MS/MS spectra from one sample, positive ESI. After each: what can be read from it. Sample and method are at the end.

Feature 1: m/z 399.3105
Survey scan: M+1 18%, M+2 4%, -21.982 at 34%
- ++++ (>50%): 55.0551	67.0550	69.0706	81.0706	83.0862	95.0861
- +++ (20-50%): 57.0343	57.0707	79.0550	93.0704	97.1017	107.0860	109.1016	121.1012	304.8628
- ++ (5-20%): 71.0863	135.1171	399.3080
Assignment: C23H43O5+; most likely C23H42O5 as [M+H]+. No structure assigned. Confidence 0.98. It comes off at 12.8 min. Energy setting: 55.
Fragment ions: m/z 55.0551 C4H7+ | m/z 57.0343 C3H5O+ | m/z 57.0707 C4H9+ | m/z 67.0550 C5H7+ | m/z 69.0706 C5H9+ | m/z 71.0863 C5H11+ | m/z 79.0550 C6H7+ | m/z 81.0706 C6H9+ | m/z 83.0862 C6H11+ | m/z 93.0704 C7H9+ | m/z 95.0861 C7H11+ | m/z 97.1017 C7H13+ | m/z 107.0860 C8H11+ | m/z 109.1016 C8H13+ | m/z 121.1012 C9H13+ | m/z 135.1171 C10H15+ | m/z 399.3080 C23H43O5+ precursor

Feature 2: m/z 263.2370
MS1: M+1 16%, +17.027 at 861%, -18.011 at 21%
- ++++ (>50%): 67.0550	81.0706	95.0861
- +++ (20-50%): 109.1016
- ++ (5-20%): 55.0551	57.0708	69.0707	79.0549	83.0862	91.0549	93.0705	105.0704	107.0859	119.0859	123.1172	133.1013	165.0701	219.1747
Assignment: The ion is C18H31O+. Class: Fatty Acyls. Confidence 1.00. It comes off at 12.9 min. Energy setting: 55.
Fragment ions: m/z 55.0551 C4H7+ | m/z 57.0708 C4H9+ | m/z 67.0550 C5H7+ | m/z 69.0707 C5H9+ | m/z 79.0549 C6H7+ | m/z 81.0706 C6H9+ | m/z 83.0862 C6H11+ | m/z 91.0549 C7H7+ | m/z 93.0705 C7H9+ | m/z 95.0861 C7H11+ | m/z 105.0704 C8H9+ | m/z 107.0859 C8H11+ | m/z 109.1016 C8H13+ | m/z 119.0859 C9H11+ | m/z 123.1172 C9H15+ | m/z 133.1013 C10H13+ | m/z 219.1747 C15H23O+

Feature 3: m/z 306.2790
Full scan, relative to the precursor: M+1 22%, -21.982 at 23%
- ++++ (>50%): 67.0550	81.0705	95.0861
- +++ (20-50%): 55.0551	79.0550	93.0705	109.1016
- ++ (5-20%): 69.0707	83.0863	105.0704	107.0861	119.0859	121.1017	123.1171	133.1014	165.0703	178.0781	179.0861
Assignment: Tentative composition C20H36NO+. Confidence 0.80. It comes off at 12.9 min. Energy setting: 55.
Fragment ions: m/z 55.0551 C4H7+ | m/z 67.0550 C5H7+ | m/z 69.0707 C5H9+ | m/z 79.0550 C6H7+ | m/z 81.0705 C6H9+ | m/z 83.0863 C6H11+ | m/z 93.0705 C7H9+ | m/z 95.0861 C7H11+ | m/z 105.0704 C8H9+ | m/z 107.0861 C8H11+ | m/z 109.1016 C8H13+ | m/z 119.0859 C9H11+ | m/z 121.1017 C9H13+ | m/z 123.1171 C9H15+ | m/z 133.1014 C10H13+

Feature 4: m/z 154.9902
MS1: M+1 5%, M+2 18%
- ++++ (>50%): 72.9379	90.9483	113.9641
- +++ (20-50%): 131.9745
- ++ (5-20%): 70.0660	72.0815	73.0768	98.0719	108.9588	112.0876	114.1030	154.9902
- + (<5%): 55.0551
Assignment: No formula scored well. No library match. It comes off at 12.9 min. Energy setting: 55.

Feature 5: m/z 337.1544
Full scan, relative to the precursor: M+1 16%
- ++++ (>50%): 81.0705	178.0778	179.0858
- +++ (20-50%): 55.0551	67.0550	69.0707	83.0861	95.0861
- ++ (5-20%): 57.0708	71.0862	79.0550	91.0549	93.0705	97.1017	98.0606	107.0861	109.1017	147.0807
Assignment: Low-mass fragments fit 147.0807 C10H11O+, 109.1017 C8H13+, 107.0861 C8H11+, 98.0606 C5H8NO+, 97.1017 C7H13+, 95.0861 C7H11+, 93.0705 C7H9+, 91.0549 C7H7+, 83.0861 C6H11+, 81.0705 C6H9+, 79.0550 C6H7+, 71.0862 C5H11+, 69.0707 C5H9+. Ranked ion formulas (unconfirmed): C12H25N4O5S+, score 0.10. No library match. It comes off at 13.0 min. Energy setting: 55.

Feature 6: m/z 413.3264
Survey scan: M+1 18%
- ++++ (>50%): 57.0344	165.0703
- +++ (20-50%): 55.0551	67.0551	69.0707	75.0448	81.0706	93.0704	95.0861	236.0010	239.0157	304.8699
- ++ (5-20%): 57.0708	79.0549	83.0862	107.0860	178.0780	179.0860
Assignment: The ion is C24H45O5+. Confidence 0.98. It comes off at 12.9 min. Energy setting: 55.
Fragment ions: m/z 55.0551 C4H7+ | m/z 57.0344 C3H5O+ | m/z 57.0708 C4H9+ | m/z 67.0551 C5H7+ | m/z 69.0707 C5H9+ | m/z 75.0448 C3H7O2+ | m/z 79.0549 C6H7+ | m/z 81.0706 C6H9+ | m/z 83.0862 C6H11+ | m/z 93.0704 C7H9+ | m/z 95.0861 C7H11+ | m/z 107.0860 C8H11+

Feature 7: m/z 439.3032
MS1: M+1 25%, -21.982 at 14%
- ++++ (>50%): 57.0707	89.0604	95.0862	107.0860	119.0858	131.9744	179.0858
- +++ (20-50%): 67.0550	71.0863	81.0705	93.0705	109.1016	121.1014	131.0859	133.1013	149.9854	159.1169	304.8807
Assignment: C23H44NaO6+; most likely C23H44O6 as [M+Na]+. No structure assigned. Another ion of the same compound would help confirm this. Confidence 0.79. It comes off at 12.8 min. Energy setting: 55.
Fragment ions: m/z 57.0707 C4H9+ | m/z 67.0550 C5H7+ | m/z 71.0863 C5H11+ | m/z 81.0705 C6H9+ | m/z 93.0705 C7H9+ | m/z 95.0862 C7H11+ | m/z 107.0860 C8H11+ | m/z 109.1016 C8H13+ | m/z 119.0858 C9H11+ | m/z 121.1014 C9H13+ | m/z 131.0859 C10H11+ | m/z 133.1013 C10H13+ | m/z 159.1169 C12H15+

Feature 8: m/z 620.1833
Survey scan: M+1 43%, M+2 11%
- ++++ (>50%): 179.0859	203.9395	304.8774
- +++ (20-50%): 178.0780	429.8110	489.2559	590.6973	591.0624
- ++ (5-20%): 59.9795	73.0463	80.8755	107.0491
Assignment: Tentative composition C38H31KNO5+. Another ion of the same compound would help confirm this. Some main peaks are unassigned, so the spectrum may be mixed. It comes off at 13.0 min. Energy setting: 55.

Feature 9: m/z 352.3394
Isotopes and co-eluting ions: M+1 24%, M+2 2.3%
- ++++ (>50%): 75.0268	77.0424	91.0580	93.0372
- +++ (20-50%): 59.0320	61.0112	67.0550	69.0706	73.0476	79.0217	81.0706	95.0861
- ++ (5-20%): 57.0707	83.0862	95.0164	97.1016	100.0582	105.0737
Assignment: Low-mass fragments fit 97.1016 C7H13+, 95.0861 C7H11+, 83.0862 C6H11+, 81.0706 C6H9+, 69.0706 C5H9+, 67.0550 C5H7+. No formula scored well. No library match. It comes off at 13.0 min. Energy setting: 55.

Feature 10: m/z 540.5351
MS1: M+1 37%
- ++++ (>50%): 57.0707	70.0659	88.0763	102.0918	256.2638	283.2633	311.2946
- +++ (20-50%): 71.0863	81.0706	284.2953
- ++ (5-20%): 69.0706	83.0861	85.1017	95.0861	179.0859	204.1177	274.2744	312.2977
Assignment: The ion is C34H70NO3+. Confidence 0.95. It comes off at 12.8 min. Energy setting: 55.
Fragment ions: m/z 57.0707 C4H9+ | m/z 69.0706 C5H9+ | m/z 70.0659 C4H8N+ | m/z 71.0863 C5H11+ | m/z 81.0706 C6H9+ | m/z 83.0861 C6H11+ | m/z 85.1017 C6H13+ | m/z 88.0763 C4H10NO+ | m/z 95.0861 C7H11+ | m/z 102.0918 C5H12NO+ | m/z 256.2638 C16H34NO+ | m/z 274.2744 C16H36NO2+ | m/z 284.2953 C18H38NO+

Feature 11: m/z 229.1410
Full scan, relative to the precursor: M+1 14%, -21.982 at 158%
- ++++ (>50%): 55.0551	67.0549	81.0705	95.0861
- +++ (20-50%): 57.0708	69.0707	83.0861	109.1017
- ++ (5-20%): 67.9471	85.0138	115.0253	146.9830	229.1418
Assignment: Tentative composition C10H22NaO4+. Confidence 0.51. It comes off at 12.9 min. Energy setting: 55.
Fragment ions: m/z 55.0551 C4H7+ | m/z 57.0708 C4H9+ | m/z 67.0549 C5H7+ | m/z 69.0707 C5H9+ | m/z 81.0705 C6H9+ | m/z 83.0861 C6H11+ | m/z 95.0861 C7H11+ | m/z 109.1017 C8H13+ | m/z 229.1418 C10H22NaO4+ precursor

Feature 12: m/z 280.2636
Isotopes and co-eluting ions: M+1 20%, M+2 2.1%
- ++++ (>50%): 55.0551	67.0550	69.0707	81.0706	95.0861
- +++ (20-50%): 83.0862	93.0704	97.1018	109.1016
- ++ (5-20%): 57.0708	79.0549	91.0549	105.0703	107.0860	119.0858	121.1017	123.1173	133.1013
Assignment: A weak lead: FA 18:2 amide, C18H33NO, [M+H]+. Confidence 0.65. It comes off at 13.0 min. Energy setting: 55.
Fragment ions: m/z 55.0551 C4H7+ | m/z 57.0708 C4H9+ | m/z 67.0550 C5H7+ | m/z 69.0707 C5H9+ | m/z 79.0549 C6H7+ | m/z 81.0706 C6H9+ | m/z 83.0862 C6H11+ | m/z 91.0549 C7H7+ | m/z 93.0704 C7H9+ | m/z 95.0861 C7H11+ | m/z 97.1018 C7H13+ | m/z 105.0703 C8H9+ | m/z 107.0860 C8H11+ | m/z 109.1016 C8H13+ | m/z 119.0858 C9H11+ | m/z 121.1017 C9H13+ | m/z 123.1173 C9H15+ | m/z 133.1013 C10H13+

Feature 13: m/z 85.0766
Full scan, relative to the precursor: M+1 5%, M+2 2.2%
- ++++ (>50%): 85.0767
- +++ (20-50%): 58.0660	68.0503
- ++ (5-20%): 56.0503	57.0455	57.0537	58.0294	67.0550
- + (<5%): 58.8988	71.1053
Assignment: C4H9N2+; most likely C4H8N2 as [M+H]+. No structure assigned. Confidence 0.82. It comes off at 12.9 min. Energy setting: 55.
Fragment ions: m/z 56.0503 C3H6N+ | m/z 57.0455 C2H5N2+ | m/z 58.0660 C3H8N+ | m/z 68.0503 C4H6N+ | m/z 85.0767 C4H9N2+ precursor

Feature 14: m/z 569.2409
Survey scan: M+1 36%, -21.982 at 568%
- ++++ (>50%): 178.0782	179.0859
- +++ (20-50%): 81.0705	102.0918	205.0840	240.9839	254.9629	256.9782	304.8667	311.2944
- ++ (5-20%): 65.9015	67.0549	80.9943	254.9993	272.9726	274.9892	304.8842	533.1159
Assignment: C35H34N2NaO4+; most likely C35H34N2O4 as [M+Na]+. No structure assigned. Another ion of the same compound would help confirm this. Confidence 0.81. It comes off at 13.0 min. Energy setting: 55.
Fragment ions: m/z 67.0549 C5H7+ | m/z 80.9943 C2H2NaO2+ | m/z 81.0705 C6H9+ | m/z 102.0918 C5H12NO+ | m/z 178.0782 C14H10+• | m/z 179.0859 C14H11+ | m/z 205.0840 C10H14NaO3+

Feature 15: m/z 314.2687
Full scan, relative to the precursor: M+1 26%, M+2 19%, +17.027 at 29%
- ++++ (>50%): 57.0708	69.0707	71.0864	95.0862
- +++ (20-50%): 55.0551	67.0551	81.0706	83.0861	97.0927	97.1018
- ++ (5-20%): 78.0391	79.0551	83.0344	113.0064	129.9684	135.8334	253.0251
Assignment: The ion is C18H36NO3+. A better scan would help confirm this. Confidence 0.97. It comes off at 13.0 min. Energy setting: 55.
Fragment ions: m/z 55.0551 C4H7+ | m/z 57.0708 C4H9+ | m/z 67.0551 C5H7+ | m/z 69.0707 C5H9+ | m/z 71.0864 C5H11+ | m/z 79.0551 C6H7+ | m/z 81.0706 C6H9+ | m/z 83.0861 C6H11+ | m/z 95.0862 C7H11+ | m/z 97.1018 C7H13+

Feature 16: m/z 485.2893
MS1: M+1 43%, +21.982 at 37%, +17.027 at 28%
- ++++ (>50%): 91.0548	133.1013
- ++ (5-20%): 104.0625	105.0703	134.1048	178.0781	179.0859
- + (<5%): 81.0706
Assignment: [M+H]+ of C29H40O6, probably CCCc1ccc(C2OC(C(O)CO)C3OC(c4ccc(CCC)cc4)OC(CCC)C3O2)cc1. Class: Benzene and substituted derivatives. Confidence 0.85. It comes off at 12.9 min. Energy setting: 55.
Fragment ions: m/z 81.0706 C6H9+ | m/z 91.0548 C7H7+ benzyl/tropylium | m/z 105.0703 C8H9+ | m/z 133.1013 C10H13+ | m/z 179.0859 C14H11+
Structure candidates for C29H40O6 [M+H]+, most likely first: 85% CCCc1ccc(C2OC(C(O)CO)C3OC(c4ccc(CCC)cc4)OC(CCC)C3O2)cc1 | 15% something else

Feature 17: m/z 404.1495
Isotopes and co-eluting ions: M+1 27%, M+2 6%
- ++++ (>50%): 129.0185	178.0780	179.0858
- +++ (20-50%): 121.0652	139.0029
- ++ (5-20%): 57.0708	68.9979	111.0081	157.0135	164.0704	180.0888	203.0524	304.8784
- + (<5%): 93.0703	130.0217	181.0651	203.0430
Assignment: Tentative composition C24H22NO5+. Confidence 0.75. It comes off at 12.8 min. Energy setting: 55.
Fragment ions: m/z 57.0708 C4H9+ | m/z 68.9979 C3HO2+ | m/z 93.0703 C7H9+ | m/z 111.0081 C5H3O3+ | m/z 121.0652 C8H9O+ | m/z 129.0185 C5H5O4+ | m/z 157.0135 C6H5O5+ | m/z 164.0704 C9H10NO2+ | m/z 178.0780 C14H10+• | m/z 179.0858 C14H11+ | m/z 181.0651 C13H9O+

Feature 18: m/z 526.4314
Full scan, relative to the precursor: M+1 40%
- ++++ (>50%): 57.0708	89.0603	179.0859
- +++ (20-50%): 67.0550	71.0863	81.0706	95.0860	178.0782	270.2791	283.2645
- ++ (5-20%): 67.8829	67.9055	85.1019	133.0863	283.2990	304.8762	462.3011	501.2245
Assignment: Tentative composition C27H60NO8+. Confidence 0.51. It comes off at 12.9 min. Energy setting: 55.
Fragment ions: m/z 57.0708 C4H9+ | m/z 67.0550 C5H7+ | m/z 71.0863 C5H11+ | m/z 81.0706 C6H9+ | m/z 85.1019 C6H13+ | m/z 95.0860 C7H11+ | m/z 283.2645 C18H35O2+
Structure candidates for C27H56O8 [M+NH4]+, most likely first: 34% CCCCCCCCCCCCCOCCOCCOCCOCCOCCOCCOCCO | 66% something else

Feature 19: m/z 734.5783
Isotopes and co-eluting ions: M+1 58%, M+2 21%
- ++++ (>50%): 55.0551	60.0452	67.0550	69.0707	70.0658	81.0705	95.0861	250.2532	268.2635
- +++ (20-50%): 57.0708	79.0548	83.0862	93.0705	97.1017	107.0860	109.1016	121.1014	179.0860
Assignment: Low-mass fragments fit 121.1014 C9H13+, 109.1016 C8H13+, 107.0860 C8H11+, 97.1017 C7H13+, 95.0861 C7H11+, 93.0705 C7H9+, 83.0862 C6H11+, 81.0705 C6H9+, 79.0548 C6H7+, 70.0658 C4H8N+, 69.0707 C5H9+, 67.0550 C5H7+. No formula scored well. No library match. It comes off at 13.0 min. Energy setting: 55.

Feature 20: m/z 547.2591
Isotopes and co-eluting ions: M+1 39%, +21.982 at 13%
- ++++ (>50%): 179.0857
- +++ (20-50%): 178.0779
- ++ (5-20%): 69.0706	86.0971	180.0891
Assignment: Tentative composition C35H35N2O4+. Confidence 0.87. It comes off at 12.9 min. Energy setting: 55.
Fragment ions: m/z 69.0706 C5H9+ | m/z 86.0971 C5H12N+ | m/z 178.0779 C14H10+• | m/z 179.0857 C14H11+

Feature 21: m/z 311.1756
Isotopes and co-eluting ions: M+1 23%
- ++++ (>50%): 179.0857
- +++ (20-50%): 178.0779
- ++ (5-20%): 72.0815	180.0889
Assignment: Tentatively NCCCCNC(=O)OCC1c2ccccc2-c2ccccc21 or a related isomer (C19H22N2O2, [M+H]+). Confidence 0.52. It comes off at 12.8 min. Energy setting: 55.
Fragment ions: m/z 72.0815 C4H10N+ | m/z 178.0779 C14H10+• | m/z 179.0857 C14H11+
Structure candidates for C19H22N2O2 [M+H]+, most likely first: 45% NCCCCNC(=O)OCC1c2ccccc2-c2ccccc21 | 55% something else

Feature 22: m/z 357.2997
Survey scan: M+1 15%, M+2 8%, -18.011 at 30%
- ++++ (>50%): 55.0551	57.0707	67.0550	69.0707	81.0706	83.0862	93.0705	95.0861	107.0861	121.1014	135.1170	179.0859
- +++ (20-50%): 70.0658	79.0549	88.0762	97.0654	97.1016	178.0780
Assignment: Low-mass fragments fit 135.1170 C10H15+, 121.1014 C9H13+, 107.0861 C8H11+, 97.1016 C7H13+, 97.0654 C6H9O+, 95.0861 C7H11+, 93.0705 C7H9+, 88.0762 C4H10NO+, 83.0862 C6H11+, 81.0706 C6H9+, 79.0549 C6H7+, 70.0658 C4H8N+, 67.0550 C5H7+. No formula scored well. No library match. It comes off at 12.9 min. Energy setting: 55.

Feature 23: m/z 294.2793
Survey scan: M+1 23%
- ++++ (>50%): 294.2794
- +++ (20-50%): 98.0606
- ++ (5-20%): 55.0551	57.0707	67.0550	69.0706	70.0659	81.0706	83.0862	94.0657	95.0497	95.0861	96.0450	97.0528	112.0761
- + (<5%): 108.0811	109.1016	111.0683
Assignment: C19H36NO+; most likely C19H35NO as [M+H]+. No structure assigned. Confidence 0.85. It comes off at 13.0 min. Energy setting: 55.
Fragment ions: m/z 55.0551 C4H7+ | m/z 57.0707 C4H9+ | m/z 67.0550 C5H7+ | m/z 69.0706 C5H9+ | m/z 70.0659 C4H8N+ | m/z 81.0706 C6H9+ | m/z 83.0862 C6H11+ | m/z 94.0657 C6H8N+ | m/z 95.0497 C6H7O+ | m/z 95.0861 C7H11+ | m/z 96.0450 C5H6NO+ | m/z 98.0606 C5H8NO+ | m/z 108.0811 C7H10N+ | m/z 109.1016 C8H13+ | m/z 112.0761 C6H10NO+ | m/z 294.2794 C19H36NO+ precursor

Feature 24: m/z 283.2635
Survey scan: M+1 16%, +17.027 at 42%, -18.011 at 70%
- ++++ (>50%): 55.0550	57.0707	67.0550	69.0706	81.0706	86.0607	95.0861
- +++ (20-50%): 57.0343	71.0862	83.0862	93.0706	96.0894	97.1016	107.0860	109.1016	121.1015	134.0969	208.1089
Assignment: Low-mass fragments fit 109.1016 C8H13+, 97.1016 C7H13+, 95.0861 C7H11+, 83.0862 C6H11+, 81.0706 C6H9+, 71.0862 C5H11+, 69.0706 C5H9+, 67.0550 C5H7+. No formula scored well. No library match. It comes off at 12.9 min. Energy setting: 55.

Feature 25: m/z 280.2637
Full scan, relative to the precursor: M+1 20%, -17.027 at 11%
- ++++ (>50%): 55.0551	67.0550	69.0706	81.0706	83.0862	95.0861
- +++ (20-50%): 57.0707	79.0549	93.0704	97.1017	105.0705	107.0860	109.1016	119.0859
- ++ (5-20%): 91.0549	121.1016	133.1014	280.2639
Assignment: A weak lead: FA 18:2 amide, C18H33NO, [M+H]+. Confidence 0.65. It comes off at 12.8 min. Energy setting: 55.
Fragment ions: m/z 55.0551 C4H7+ | m/z 57.0707 C4H9+ | m/z 67.0550 C5H7+ | m/z 69.0706 C5H9+ | m/z 79.0549 C6H7+ | m/z 81.0706 C6H9+ | m/z 83.0862 C6H11+ | m/z 91.0549 C7H7+ | m/z 93.0704 C7H9+ | m/z 95.0861 C7H11+ | m/z 97.1017 C7H13+ | m/z 105.0705 C8H9+ | m/z 107.0860 C8H11+ | m/z 109.1016 C8H13+ | m/z 119.0859 C9H11+ | m/z 121.1016 C9H13+ | m/z 133.1014 C10H13+ | m/z 280.2639 C18H34NO+ precursor

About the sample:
Organism or sample type: Bacteroides fragilis
MS platform: Thermo Q-Exactive HF
Preparation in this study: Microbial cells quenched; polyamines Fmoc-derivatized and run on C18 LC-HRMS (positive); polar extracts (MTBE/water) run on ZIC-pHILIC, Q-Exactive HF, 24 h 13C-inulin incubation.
Run details: treatment: 13C-labelled inulin tracer; material: microbial cells; method: Fmoc-derivatization-LC-HRMS; strain: ATCC 25285; time: 24 h
Dataset: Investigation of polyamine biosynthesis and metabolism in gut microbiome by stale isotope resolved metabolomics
